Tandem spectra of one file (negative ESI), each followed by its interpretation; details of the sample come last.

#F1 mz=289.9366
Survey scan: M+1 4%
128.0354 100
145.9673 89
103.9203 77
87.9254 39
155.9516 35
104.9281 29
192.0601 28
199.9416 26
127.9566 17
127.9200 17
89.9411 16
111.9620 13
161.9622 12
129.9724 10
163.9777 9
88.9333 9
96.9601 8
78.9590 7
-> Reads as inorganic or metal-containing ion. Retention 39 s. Collision energy 60.

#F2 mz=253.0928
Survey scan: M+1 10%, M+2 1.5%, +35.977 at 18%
78.9591 100
73.0296 60 C3H5O2-
133.0142 58 C4H5O5-
133.0509 57 C5H9O4-
71.0140 44 C3H3O2-
115.0036 44 C4H3O4-
117.0192 30 C4H5O4-
144.9123 29
244.9852 29
59.0136 28 C2H3O2-
245.0824 27
81.9479 21
-> Ion formula C9H17O8-; adduct and structure open. Retention 49 s. Collision energy 60.
Ranked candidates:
OCC(O)COC1OC(CO)C(O)C(O)C1O as [M-H]-: 0.36
2-(alpha-galactosyl)glycerol, OCC(CO)OC1OC(CO)C(O)C(O)C1O as [M-H]-: 0.14
Eleutheroside C, CCOC1OC(CO)C(O)C(O)C1O as [M+HCOO]-: 0.10
none of these: 0.40

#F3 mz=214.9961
144.0091 100
117.0194 79 C4H5O4- (loss of H3PO4)
73.0295 78 C3H5O2-
78.9591 59 O3P-
96.9696 16 H2O4P-
99.0087 10 C4H3O3-
171.0201 9
172.0044 6
114.9342 4
116.9286 3
182.9750 3
116.0150 3
70.0298 2
-> Likely formula C4H9O8P ([M-H]-, ion C4H8O8P-). The spectrum may be mixed. Retention 54 s. Collision energy 60.
Ranked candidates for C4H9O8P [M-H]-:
4-Phospho-erythronate, O=C(O)C(O)C(O)COP(=O)(O)O: 0.25
3,4-dihydroxy-2-phosphonooxybutanoic acid, O=C(O)C(OP(=O)(O)O)C(O)CO: 0.05
none of these: 0.70

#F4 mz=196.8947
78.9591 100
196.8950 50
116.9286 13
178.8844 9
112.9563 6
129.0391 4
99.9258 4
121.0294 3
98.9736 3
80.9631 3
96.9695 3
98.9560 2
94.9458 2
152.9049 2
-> Reads as inorganic or metal-containing ion. Retention 48 s. Collision energy 60.

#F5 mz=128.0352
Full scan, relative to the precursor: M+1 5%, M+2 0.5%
128.0354 100 precursor
82.0297 2 C4H4NO- (loss of CH2O2)
84.0456 1 C4H6NO- (loss of CO2)
-> Ion formula C5H6NO3-; adduct and structure open. Class: Carboxylic acids and derivatives. Retention 45 s. Collision energy 60.

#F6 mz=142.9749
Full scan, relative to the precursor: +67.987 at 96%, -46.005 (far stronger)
78.9591 100 O3P- (loss of CH2O2 + H2O)
96.9697 45 H2O4P- (loss of CH2O2)
71.0138 22
85.0296 17
98.9394 13
114.9519 10
113.9263 7
97.0294 6
99.0452 6
81.0346 6
59.0141 6
69.0347 5
84.8998 4
59.9905 4
-> Best ion formula, uncertain: CH4O6P-. Retention 51 s. Collision energy 60.

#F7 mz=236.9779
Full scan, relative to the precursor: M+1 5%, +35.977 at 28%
73.0295 100 C3H5O2-
117.0194 82 C4H5O4-
78.9591 24 O3P-
96.9601 21
116.9287 19
99.0086 9 C4H3O3-
99.9260 9
96.9696 6 H2O4P-
115.0038 4
120.9961 3
71.0138 2
85.0294 2
-> Likely formula C4H9O8P ([M+Na-2H]-, ion C4H7NaO8P-). This ion alone may not settle the call. Retention 49 s. Collision energy 60.

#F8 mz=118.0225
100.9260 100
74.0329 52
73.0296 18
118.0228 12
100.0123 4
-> Losses from the precursor: CO2 to 74.0329. The spectrum may be mixed. Retention 53 s. Collision energy 60.

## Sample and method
Species: Quercus ilex
Mass spectrometer: Thermo Q Exactive Orbitrap
Method: negative mode
Time: day 12
Treatment: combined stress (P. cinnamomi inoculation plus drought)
Material: leaf
Run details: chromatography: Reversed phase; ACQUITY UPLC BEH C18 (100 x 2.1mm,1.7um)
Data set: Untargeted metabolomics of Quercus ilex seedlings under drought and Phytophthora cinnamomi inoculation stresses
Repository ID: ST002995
